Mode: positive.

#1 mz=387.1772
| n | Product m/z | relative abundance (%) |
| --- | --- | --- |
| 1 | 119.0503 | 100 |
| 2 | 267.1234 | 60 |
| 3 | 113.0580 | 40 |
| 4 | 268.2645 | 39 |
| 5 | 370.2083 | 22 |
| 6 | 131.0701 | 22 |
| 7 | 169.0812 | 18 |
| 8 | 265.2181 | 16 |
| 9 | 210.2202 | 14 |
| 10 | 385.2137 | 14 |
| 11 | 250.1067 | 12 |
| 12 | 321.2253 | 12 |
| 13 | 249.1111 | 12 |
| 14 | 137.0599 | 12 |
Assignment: Ion formula probably C20H28NaO6+. RT 5.1 min.
Peak assignments: m/z 113.0580 C4H10NaO2+; m/z 119.0503 C8H7O+; m/z 131.0701 C6H11O3+; m/z 137.0599 C8H9O2+; m/z 267.1234 C14H19O5+ loss of C6H9NaO

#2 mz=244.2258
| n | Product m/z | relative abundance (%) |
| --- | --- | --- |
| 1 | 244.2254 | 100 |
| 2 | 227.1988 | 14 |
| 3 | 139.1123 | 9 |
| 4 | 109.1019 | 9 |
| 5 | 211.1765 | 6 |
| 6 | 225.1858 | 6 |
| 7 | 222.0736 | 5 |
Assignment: Ion formula probably C14H30NO2+. RT 5.4 min.

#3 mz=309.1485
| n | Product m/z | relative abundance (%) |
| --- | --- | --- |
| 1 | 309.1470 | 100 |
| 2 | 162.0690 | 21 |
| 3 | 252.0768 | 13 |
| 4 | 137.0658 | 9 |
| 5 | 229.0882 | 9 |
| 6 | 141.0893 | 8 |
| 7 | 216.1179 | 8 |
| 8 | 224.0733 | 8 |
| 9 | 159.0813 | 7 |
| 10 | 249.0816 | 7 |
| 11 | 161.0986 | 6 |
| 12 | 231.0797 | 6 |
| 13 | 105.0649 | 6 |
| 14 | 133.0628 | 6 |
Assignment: Ion formula probably C20H21O3+. RT 4.9 min.

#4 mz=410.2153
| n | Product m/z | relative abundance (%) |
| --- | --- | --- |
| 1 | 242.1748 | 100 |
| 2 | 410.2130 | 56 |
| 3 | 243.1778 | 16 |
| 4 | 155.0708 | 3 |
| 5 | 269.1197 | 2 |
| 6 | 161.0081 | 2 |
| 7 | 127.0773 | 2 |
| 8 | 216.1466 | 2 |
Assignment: Ion formula probably C19H33NNaO7+. This ion alone may not settle the call. RT 4.8 min.
Peak assignments: m/z 242.1748 C13H24NO3+ loss of C6H9NaO4; m/z 410.2130 C19H33NNaO7+ (precursor)

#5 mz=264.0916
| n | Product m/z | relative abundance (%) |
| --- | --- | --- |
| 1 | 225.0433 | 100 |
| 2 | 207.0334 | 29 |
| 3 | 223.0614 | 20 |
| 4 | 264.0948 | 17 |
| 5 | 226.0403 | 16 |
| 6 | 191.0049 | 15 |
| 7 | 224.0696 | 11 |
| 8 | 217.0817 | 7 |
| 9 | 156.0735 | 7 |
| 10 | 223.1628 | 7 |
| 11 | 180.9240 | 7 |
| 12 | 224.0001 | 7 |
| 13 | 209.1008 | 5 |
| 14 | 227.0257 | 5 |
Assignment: Reads as siloxane background ion. RT 4.9 min.

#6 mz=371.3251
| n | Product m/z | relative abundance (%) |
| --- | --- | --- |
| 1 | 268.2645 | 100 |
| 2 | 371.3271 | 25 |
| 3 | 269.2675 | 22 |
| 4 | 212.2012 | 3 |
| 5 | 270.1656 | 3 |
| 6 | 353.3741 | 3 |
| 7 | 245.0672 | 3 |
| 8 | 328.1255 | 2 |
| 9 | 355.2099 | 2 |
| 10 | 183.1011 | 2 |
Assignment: Ion formula probably C21H43N2O3+. RT 5.3 min.
Peak assignments: m/z 268.2645 C17H34NO+ loss of C4H9NO2; m/z 371.3271 C21H43N2O3+ (precursor)

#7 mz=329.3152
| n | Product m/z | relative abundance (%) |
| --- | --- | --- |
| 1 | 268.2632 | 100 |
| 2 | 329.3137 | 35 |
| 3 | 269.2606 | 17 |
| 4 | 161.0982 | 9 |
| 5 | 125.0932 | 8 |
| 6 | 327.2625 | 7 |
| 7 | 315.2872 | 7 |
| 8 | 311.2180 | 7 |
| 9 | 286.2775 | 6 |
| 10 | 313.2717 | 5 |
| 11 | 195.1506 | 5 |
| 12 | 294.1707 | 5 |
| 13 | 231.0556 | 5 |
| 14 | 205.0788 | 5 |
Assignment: Ion formula probably C19H41N2O2+. RT 5.3 min.
Peak assignments: m/z 268.2632 C17H34NO+ loss of C2H7NO; m/z 329.3137 C19H41N2O2+ (precursor)
Possible structures for C19H40N2O2 [M+H]+ (probability): N,N-dimethyl-3-(tetradecanoylamino)propan-1-amine oxide, CCCCCCCCCCCCCC(=O)NCCC[N+](C)(C)[O-] (0.17); other (0.83)

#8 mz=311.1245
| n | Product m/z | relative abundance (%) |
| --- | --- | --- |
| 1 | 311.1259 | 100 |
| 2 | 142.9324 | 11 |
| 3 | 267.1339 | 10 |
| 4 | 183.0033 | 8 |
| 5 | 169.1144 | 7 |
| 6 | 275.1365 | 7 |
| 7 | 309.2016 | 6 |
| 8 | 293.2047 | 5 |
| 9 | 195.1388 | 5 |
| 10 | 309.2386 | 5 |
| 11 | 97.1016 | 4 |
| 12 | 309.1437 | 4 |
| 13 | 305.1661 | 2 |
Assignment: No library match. Formula: undetermined. Mass differences fit CO2 to 267.1339. Low-mass fragments fit 97.1016 C7H13+. RT 5.4 min.

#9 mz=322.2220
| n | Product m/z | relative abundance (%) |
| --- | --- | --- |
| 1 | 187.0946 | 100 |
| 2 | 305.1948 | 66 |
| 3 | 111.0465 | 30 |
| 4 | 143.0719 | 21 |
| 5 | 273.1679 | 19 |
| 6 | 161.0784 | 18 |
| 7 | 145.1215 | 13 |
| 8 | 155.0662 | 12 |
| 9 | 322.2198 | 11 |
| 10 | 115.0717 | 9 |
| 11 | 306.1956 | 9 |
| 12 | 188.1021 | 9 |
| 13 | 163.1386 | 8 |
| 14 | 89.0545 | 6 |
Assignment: Ion formula probably C15H32NO6+. This ion alone may not settle the call. Some main peaks are unassigned, so the spectrum may be mixed. RT 5.0 min.

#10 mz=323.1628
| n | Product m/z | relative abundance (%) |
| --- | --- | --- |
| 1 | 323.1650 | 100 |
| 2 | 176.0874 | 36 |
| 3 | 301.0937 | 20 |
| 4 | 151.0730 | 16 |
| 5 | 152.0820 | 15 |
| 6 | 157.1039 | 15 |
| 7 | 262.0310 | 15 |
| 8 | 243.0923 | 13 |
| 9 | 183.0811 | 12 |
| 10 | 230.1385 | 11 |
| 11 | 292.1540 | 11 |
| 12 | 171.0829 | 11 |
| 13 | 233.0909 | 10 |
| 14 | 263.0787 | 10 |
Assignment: Ion formula probably C21H23O3+. A better scan would help confirm this. Some main peaks are unassigned, so the spectrum may be mixed. RT 5.3 min.

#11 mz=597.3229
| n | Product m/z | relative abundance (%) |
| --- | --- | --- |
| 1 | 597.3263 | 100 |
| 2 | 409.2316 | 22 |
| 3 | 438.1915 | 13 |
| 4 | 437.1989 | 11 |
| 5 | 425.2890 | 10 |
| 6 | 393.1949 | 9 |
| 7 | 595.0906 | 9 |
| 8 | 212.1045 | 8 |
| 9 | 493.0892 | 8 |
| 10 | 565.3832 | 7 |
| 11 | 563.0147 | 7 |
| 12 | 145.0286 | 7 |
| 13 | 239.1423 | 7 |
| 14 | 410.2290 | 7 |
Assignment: Ion formula probably C29H50NaO11+. A better scan would help confirm this. RT 5.2 min.

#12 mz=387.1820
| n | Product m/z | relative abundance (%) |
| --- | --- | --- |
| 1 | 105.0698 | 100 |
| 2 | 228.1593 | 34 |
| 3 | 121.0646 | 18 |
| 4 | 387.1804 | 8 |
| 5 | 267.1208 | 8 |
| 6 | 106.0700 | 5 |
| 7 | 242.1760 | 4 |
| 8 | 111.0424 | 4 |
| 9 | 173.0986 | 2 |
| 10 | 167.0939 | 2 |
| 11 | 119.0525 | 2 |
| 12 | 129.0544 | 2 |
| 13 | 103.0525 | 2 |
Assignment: Likely formula C22H26O6 ([M+H]+, ion C22H27O6+). RT 4.9 min.
Peak assignments: m/z 105.0698 C8H9+; m/z 121.0646 C8H9O+; m/z 267.1208 C14H19O5+ loss of C8H8O; m/z 387.1804 C22H27O6+ (precursor)
Possible structures for C22H26O6 [M+H]+ (probability): Cc1ccc(C2OC3COC(c4ccc(C)cc4)OC3C(C(O)CO)O2)cc1 (0.31); Cc1ccccc1C1OC2COC(c3ccccc3C)OC2C(C(O)CO)O1 (0.04); Cc1ccc(C2OCC(C(O)C(O)C3COC(c4ccc(C)cc4)O3)O2)cc1 (0.03); other (0.62)

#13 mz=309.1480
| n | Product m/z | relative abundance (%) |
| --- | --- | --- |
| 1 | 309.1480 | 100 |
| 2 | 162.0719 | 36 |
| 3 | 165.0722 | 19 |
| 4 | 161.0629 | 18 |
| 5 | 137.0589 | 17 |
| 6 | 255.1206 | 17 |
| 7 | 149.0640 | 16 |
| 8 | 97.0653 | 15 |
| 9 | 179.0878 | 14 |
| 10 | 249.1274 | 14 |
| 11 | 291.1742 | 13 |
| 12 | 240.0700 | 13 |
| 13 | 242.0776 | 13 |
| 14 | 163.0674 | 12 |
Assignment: Ion formula probably C20H21O3+. Some main peaks are unassigned, so the spectrum may be mixed. RT 4.9 min.

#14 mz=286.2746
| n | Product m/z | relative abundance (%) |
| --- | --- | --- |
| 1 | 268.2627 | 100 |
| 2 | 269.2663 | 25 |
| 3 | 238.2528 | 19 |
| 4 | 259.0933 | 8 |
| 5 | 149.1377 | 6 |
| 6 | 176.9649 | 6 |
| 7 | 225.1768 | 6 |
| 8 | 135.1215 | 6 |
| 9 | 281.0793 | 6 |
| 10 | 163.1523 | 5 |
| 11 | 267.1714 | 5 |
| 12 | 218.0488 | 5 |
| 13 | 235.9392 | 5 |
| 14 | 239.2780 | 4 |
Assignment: Ion formula C17H36NO2+; adduct and structure open. A better scan would help confirm this. RT 5.2 min.
Peak assignments: m/z 238.2528 C16H32N+ loss of CH4O2; m/z 268.2627 C17H34NO+ loss of H2O
Possible structures for C17H35NO2 [M+H]+ (probability): 3-hydroxy-N-methylhexadecanamide, CCCCCCCCCCCCCC(O)CC(=O)NC (0.10); other (0.90)

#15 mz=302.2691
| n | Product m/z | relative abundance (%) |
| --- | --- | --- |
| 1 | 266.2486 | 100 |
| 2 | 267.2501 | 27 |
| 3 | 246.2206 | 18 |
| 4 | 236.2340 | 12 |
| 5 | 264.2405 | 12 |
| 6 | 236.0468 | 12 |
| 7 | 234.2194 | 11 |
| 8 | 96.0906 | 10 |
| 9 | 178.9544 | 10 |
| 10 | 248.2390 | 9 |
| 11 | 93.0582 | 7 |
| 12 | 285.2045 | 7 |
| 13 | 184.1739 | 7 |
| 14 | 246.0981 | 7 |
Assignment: Ion formula probably C17H36NO3+. A better scan would help confirm this. RT 4.7 min.

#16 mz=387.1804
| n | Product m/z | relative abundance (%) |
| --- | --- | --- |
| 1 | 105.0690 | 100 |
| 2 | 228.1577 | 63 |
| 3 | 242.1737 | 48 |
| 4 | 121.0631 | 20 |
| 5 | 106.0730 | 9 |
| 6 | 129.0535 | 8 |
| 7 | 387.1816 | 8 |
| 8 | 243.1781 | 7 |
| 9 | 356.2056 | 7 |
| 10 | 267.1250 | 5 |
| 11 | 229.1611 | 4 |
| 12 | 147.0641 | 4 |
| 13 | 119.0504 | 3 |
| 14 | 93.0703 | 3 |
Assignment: Likely formula C22H26O6 ([M+H]+, ion C22H27O6+). RT 4.8 min.

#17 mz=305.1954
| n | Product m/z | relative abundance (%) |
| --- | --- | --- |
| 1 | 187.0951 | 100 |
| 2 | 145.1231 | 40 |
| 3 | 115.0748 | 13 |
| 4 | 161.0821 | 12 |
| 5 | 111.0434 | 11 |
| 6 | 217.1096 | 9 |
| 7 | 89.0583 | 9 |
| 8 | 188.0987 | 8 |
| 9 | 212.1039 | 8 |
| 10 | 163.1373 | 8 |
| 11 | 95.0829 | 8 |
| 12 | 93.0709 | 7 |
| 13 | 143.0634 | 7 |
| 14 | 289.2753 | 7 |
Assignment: Likely formula C15H28O6 ([M+H]+, ion C15H29O6+). Class: Fatty Acyls. A better scan would help confirm this. RT 5.0 min.
Peak assignments: m/z 93.0709 C7H9+; m/z 111.0434 C6H7O2+ loss of C9H22O4; m/z 115.0748 C6H11O2+ loss of C9H18O4; m/z 145.1231 C8H17O2+ loss of C7H12O4; m/z 187.0951 C9H15O4+ loss of C6H14O2

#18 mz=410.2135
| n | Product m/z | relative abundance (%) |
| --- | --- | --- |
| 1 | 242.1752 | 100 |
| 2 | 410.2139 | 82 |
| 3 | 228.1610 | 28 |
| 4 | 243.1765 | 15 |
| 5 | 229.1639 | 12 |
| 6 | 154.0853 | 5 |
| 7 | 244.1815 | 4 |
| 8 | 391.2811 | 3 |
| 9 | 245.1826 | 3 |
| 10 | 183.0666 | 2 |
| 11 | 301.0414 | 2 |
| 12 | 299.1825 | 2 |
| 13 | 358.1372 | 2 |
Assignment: Ion formula probably C19H33NNaO7+. This ion alone may not settle the call. RT 4.8 min.
Peak assignments: m/z 154.0853 C8H12NO2+; m/z 228.1610 C12H22NO3+ loss of C7H11NaO4; m/z 242.1752 C13H24NO3+ loss of C6H9NaO4; m/z 410.2139 C19H33NNaO7+ (precursor)

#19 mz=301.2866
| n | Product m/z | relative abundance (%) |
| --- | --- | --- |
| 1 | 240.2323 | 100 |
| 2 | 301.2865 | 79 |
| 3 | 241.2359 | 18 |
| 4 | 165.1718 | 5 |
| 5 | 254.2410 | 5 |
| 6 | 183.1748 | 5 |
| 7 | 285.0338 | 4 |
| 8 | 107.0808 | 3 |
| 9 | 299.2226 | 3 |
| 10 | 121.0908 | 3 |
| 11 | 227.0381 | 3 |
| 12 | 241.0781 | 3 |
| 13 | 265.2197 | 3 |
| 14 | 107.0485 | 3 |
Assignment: Likely formula C17H36N2O2 ([M+H]+, ion C17H37N2O2+). A better scan would help confirm this. RT 4.8 min.
Peak assignments: m/z 183.1748 C12H23O+ loss of C5H14N2O; m/z 240.2323 C15H30NO+ loss of C2H7NO; m/z 301.2865 C17H37N2O2+ (precursor)
Possible structures for C17H36N2O2 [M+H]+ (probability): lauramidopropyl dimethylamine oxide, CCCCCCCCCCCC(=O)NCCC[N+](C)(C)[O-] (0.45); other (0.55)

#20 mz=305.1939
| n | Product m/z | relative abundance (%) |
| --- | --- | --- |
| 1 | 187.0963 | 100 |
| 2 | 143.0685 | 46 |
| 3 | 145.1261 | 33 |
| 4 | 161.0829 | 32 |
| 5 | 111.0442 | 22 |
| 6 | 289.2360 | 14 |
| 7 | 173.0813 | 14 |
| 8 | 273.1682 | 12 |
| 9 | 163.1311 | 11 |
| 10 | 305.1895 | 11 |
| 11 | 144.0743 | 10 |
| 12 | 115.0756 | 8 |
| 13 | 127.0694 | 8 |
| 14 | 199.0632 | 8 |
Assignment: Likely formula C15H28O6 ([M+H]+, ion C15H29O6+). A better scan would help confirm this. RT 5.0 min.
Peak assignments: m/z 111.0442 C6H7O2+ loss of C9H22O4; m/z 115.0756 C6H11O2+ loss of C9H18O4; m/z 173.0813 C8H13O4+ loss of C7H16O2; m/z 187.0963 C9H15O4+ loss of C6H14O2; m/z 273.1682 C14H25O5+ loss of CH4O

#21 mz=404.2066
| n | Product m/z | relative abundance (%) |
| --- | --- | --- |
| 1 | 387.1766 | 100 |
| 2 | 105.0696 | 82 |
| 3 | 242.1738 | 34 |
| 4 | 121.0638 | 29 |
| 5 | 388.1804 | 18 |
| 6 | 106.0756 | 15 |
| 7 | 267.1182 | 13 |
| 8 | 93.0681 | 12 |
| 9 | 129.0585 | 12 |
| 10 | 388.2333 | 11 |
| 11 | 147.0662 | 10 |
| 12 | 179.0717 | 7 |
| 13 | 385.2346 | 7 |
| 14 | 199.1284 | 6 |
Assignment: Ion formula probably C22H30NO6+. A better scan would help confirm this. RT 4.8 min.

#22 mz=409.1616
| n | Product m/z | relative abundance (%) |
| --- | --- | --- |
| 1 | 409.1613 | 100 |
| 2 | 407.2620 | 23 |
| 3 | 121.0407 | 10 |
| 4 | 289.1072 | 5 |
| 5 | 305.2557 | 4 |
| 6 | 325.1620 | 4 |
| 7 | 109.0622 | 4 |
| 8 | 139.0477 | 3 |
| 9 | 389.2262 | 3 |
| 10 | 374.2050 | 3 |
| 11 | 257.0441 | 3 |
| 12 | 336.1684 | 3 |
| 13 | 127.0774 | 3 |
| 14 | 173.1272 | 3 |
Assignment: Ion formula probably C22H26NaO6+. A better scan would help confirm this. RT 5.1 min.

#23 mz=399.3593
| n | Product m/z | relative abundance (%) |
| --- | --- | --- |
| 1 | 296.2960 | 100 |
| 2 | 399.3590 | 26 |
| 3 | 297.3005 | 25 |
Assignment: [M+H]+ of C23H46N2O3; probably pendecamaine, CCCCCCCCCCCCCCCC(=O)NCCC[N+](C)(C)CC(=O)[O-] or a near isomer. Class: Carboxylic acids and derivatives. RT 5.8 min.
Peak assignments: m/z 296.2960 C19H38NO+ loss of C4H9NO2; m/z 399.3590 C23H47N2O3+ (precursor)
Possible structures for C23H46N2O3 [M+H]+ (probability): pendecamaine, CCCCCCCCCCCCCCCC(=O)NCCC[N+](C)(C)CC(=O)[O-] (0.80); other (0.20)

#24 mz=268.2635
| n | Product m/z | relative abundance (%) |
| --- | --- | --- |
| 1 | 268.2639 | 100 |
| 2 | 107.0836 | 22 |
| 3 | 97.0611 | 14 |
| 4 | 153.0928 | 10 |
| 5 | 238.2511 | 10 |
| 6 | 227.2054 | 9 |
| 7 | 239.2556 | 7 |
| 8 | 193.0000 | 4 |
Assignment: Ion formula probably C17H34NO+. RT 5.2 min.

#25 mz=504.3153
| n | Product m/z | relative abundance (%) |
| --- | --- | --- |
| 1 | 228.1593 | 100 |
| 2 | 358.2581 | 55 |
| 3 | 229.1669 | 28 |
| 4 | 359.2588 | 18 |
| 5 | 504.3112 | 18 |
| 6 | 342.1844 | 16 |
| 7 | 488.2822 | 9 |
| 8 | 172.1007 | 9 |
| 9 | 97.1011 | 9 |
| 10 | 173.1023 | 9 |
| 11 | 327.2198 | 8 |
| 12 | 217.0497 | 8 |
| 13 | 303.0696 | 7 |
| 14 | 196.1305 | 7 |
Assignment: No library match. Formula: undetermined. Mass differences fit C6H10O4 to 358.2581. Low-mass fragments fit 173.1023 C6H13N4O2+, 97.1011 C7H13+. RT 5.6 min.

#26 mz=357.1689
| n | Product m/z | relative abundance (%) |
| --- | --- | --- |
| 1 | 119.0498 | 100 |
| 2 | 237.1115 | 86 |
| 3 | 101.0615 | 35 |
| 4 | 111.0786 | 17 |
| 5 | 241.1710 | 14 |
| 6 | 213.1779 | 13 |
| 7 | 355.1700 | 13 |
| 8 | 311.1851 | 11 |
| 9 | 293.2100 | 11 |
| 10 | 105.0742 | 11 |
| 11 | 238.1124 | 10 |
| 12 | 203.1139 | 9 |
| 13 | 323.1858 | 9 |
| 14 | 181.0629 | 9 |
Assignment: Ion formula probably C21H25O5+. A better scan would help confirm this. RT 5.5 min.
Peak assignments: m/z 119.0498 C8H7O+; m/z 237.1115 C13H17O4+ loss of C8H8O

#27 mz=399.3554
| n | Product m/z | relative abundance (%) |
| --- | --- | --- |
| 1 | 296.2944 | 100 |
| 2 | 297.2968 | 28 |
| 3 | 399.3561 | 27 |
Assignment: [M+H]+ of C23H46N2O3; probably pendecamaine, CCCCCCCCCCCCCCCC(=O)NCCC[N+](C)(C)CC(=O)[O-] or a near isomer. A better scan would help confirm this. RT 5.9 min.
Peak assignments: m/z 296.2944 C19H38NO+ loss of C4H9NO2; m/z 399.3561 C23H47N2O3+ (precursor)
Possible structures for C23H46N2O3 [M+H]+ (probability): pendecamaine, CCCCCCCCCCCCCCCC(=O)NCCC[N+](C)(C)CC(=O)[O-] (0.75); other (0.25)

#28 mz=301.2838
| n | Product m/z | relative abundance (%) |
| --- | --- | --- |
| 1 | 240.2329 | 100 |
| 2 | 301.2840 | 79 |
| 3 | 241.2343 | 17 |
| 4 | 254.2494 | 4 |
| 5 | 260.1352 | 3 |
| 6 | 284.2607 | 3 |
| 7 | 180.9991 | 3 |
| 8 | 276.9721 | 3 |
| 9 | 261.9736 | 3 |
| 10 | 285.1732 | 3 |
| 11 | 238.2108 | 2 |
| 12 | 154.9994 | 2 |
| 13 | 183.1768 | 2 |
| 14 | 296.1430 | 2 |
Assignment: Likely formula C17H36N2O2 ([M+H]+, ion C17H37N2O2+). A better scan would help confirm this. RT 4.7 min.
Peak assignments: m/z 240.2329 C15H30NO+ loss of C2H7NO; m/z 301.2840 C17H37N2O2+ (precursor)
Possible structures for C17H36N2O2 [M+H]+ (probability): lauramidopropyl dimethylamine oxide, CCCCCCCCCCCC(=O)NCCC[N+](C)(C)[O-] (0.45); other (0.55)

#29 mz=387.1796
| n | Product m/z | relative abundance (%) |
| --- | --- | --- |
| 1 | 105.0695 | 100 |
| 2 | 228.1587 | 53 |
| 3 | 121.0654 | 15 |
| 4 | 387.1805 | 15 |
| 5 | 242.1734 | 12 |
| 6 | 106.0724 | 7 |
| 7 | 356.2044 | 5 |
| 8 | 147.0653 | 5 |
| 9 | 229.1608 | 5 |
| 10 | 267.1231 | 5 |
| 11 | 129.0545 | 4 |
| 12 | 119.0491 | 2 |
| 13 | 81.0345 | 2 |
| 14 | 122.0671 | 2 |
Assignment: Likely formula C22H26O6 ([M+H]+, ion C22H27O6+). RT 4.8 min.
Peak assignments: m/z 105.0695 C8H9+; m/z 121.0654 C8H9O+; m/z 129.0545 C6H9O3+; m/z 147.0653 C6H11O4+; m/z 267.1231 C14H19O5+ loss of C8H8O; m/z 387.1805 C22H27O6+ (precursor)
Possible structures for C22H26O6 [M+H]+ (probability): Cc1ccc(C2OC3COC(c4ccc(C)cc4)OC3C(C(O)CO)O2)cc1 (0.31); Cc1ccccc1C1OC2COC(c3ccccc3C)OC2C(C(O)CO)O1 (0.04); Cc1ccc(C2OCC(C(O)C(O)C3COC(c4ccc(C)cc4)O3)O2)cc1 (0.03); other (0.62)

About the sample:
Species: Homo sapiens
MS platform: maXis
Preparation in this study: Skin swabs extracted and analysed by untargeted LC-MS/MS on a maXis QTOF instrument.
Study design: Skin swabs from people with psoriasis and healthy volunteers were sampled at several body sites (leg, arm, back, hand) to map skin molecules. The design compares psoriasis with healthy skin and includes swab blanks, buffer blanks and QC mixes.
Clinical group: psoriasis
Material: skin swab
Study: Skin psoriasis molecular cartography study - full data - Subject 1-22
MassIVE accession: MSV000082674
